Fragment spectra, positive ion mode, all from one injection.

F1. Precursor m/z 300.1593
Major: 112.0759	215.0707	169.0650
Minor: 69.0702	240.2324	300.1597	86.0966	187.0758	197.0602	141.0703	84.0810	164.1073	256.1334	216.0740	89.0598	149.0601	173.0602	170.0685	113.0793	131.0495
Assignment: [M+H]+ of C18H21NO3; best candidate, uncertain: O=C(C=CC=CC=Cc1ccc(O)c(O)c1)N1CCCCC1. Estimated probability 0.55. Observed at 4.3 min.
Ranked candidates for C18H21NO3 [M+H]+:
  O=C(C=CC=CC=Cc1ccc(O)c(O)c1)N1CCCCC1 (0.55)
  something else (0.45)

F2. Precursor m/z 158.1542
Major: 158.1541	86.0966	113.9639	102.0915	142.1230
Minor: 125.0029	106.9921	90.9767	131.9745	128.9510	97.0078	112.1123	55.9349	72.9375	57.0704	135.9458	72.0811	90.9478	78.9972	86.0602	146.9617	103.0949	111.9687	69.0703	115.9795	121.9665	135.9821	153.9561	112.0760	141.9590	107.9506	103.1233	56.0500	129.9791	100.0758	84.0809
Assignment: Mass differences fit C2H6O to 112.1123, C4H8 to 102.0915. Assigned ions: 142.1230 C8H16NO+, 112.1123 C7H14N+, 102.0915 C5H12NO+, 86.0966 C5H12N+. C9H20NO+; most likely C9H19NO as [M+H]+. No structure assigned. Observed at 4.3 min.

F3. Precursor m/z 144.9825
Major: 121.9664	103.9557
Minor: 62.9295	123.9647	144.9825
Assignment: Reads as inorganic or metal-containing ion. Estimated probability 0.80. Observed at 4.3 min.

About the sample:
Source: Homo sapiens
Mass spectrometer: Q Exactive
Study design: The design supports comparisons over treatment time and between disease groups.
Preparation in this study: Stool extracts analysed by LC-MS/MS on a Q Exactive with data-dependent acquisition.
Material: feces
Clinical group: Crohn's disease
Time: week 14
Dataset: Untargeted Metabolomics Samples UCSD
